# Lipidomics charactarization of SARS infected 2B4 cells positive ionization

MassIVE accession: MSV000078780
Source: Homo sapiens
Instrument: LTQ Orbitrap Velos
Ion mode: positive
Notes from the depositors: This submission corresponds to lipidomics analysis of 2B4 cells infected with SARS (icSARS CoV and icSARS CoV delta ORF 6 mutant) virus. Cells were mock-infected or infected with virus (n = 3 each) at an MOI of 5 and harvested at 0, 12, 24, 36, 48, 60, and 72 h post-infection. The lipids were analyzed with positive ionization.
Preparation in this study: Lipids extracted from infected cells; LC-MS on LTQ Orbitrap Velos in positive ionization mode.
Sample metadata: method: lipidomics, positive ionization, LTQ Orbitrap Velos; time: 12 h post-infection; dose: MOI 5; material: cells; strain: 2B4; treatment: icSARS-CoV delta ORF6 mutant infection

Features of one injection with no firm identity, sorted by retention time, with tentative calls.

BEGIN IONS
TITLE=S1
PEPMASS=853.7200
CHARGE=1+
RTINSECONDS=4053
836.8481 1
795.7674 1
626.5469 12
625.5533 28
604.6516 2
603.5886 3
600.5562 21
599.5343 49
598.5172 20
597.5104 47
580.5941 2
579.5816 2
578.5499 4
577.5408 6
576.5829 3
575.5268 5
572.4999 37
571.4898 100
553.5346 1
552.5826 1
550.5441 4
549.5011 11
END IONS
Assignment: Ion C53H98NaO6+, likely [M+Na]+ of C53H98O6; structure open. A better scan would help confirm this.
Annotated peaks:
- 625.5533 C42H73O3+
- 571.4898 C34H67O6+

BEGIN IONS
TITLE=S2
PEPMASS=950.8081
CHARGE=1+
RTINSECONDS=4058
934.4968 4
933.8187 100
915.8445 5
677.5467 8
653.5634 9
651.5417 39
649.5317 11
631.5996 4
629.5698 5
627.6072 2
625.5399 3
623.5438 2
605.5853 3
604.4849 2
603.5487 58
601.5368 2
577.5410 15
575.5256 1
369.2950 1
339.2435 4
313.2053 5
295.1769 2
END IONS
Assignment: Ion formula probably C61H108NO6+.
Annotated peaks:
- 677.5467 C45H73O4+
- 651.5417 C39H73NO6+•
- 631.5996 C42H79O3+
- 603.5487 C43H71O+

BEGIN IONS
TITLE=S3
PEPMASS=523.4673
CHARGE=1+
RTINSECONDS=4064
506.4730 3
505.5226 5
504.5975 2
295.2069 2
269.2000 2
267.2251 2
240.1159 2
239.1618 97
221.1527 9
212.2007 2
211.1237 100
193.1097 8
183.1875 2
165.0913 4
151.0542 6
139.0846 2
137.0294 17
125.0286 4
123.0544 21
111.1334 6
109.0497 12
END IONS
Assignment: Composition C33H63O4+; not identified further. A better scan would help confirm this.

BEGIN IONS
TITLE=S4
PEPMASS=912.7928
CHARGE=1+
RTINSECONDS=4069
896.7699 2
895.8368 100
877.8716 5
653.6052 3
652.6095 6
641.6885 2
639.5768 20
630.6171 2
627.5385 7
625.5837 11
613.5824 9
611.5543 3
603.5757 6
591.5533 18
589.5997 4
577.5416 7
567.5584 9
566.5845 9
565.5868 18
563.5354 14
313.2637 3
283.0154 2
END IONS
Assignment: Ion formula probably C58H106NO6+.

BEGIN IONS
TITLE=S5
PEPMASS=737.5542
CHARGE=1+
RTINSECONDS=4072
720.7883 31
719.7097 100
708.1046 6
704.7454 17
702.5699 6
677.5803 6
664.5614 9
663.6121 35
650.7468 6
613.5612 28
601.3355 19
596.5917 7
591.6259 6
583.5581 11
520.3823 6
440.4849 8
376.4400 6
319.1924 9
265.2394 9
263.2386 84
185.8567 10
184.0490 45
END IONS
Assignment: Ion formula probably C42H78N2O6P+. A better scan would help confirm this.

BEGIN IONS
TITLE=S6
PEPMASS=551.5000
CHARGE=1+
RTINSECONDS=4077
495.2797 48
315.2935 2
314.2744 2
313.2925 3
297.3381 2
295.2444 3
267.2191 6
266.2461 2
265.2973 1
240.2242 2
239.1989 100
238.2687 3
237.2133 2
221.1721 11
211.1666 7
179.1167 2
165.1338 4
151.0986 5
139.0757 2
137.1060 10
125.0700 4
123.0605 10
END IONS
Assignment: Composition C35H67O4+; not identified further. Likely class: Glycerolipids. A better scan would help confirm this.
Annotated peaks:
- 239.1989 C15H27O2+

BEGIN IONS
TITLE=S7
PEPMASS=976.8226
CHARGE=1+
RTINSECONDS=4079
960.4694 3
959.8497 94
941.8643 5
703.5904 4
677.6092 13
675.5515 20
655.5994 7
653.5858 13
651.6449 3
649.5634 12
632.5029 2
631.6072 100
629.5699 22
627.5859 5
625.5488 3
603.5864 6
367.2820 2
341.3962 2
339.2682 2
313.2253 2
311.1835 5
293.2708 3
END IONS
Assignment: Ion formula probably C63H110NO6+.

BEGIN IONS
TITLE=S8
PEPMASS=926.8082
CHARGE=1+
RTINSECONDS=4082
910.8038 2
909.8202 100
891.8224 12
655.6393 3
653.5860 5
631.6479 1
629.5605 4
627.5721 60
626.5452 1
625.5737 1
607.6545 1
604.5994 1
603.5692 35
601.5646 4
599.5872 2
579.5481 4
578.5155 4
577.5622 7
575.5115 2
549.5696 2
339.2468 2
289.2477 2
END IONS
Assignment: Ion formula probably C59H108NO6+. A better scan would help confirm this.

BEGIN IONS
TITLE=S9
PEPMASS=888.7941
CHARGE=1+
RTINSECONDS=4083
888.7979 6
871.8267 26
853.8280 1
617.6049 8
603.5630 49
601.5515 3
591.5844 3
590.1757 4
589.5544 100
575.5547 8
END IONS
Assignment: Ion formula probably C56H106NO6+. A better scan would help confirm this.

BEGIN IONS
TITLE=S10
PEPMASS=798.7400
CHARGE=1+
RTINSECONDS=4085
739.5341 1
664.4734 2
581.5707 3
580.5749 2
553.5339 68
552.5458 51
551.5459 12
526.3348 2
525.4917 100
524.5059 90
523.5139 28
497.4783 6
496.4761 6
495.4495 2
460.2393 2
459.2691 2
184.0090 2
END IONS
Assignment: Ion formula probably C49H98NO6+. What was isolated is the M+2 isotope of that ion.

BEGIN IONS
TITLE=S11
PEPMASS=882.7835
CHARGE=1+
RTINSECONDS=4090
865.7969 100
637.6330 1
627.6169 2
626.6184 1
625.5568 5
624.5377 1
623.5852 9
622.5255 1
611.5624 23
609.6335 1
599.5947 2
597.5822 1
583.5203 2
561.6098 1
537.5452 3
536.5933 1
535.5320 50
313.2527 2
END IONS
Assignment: Ion formula probably C57H104NO5+. A better scan would help confirm this. Much of the strong signal is not assigned to this ion.

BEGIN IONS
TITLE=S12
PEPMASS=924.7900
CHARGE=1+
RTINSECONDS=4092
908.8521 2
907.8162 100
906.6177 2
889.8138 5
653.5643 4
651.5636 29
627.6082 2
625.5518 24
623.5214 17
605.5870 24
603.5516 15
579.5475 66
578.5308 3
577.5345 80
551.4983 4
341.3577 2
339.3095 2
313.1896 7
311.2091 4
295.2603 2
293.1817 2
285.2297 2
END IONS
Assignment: Ion formula probably C59H106NO6+. A better scan would help confirm this.

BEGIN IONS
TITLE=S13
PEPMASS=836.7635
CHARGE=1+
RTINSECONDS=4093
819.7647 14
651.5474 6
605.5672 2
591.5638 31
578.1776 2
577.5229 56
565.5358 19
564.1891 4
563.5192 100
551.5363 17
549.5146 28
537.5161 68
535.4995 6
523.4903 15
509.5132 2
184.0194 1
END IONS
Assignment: Ion formula probably C52H102NO6+.

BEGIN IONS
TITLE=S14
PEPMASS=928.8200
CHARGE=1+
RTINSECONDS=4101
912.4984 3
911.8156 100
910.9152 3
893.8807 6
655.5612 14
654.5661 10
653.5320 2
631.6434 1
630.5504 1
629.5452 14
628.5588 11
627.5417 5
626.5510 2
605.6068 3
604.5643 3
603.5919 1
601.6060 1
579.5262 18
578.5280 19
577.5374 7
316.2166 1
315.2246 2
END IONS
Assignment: Ion formula probably C59H108NO6+. What was isolated is the M+2 isotope of that ion.

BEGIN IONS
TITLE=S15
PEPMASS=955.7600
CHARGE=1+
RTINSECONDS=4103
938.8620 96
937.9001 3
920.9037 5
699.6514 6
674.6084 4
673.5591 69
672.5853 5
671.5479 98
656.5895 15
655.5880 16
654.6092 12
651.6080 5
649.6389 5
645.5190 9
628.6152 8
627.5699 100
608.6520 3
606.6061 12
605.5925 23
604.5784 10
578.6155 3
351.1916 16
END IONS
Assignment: Composition C61H104NaO6+; not identified further. A better scan would help confirm this.
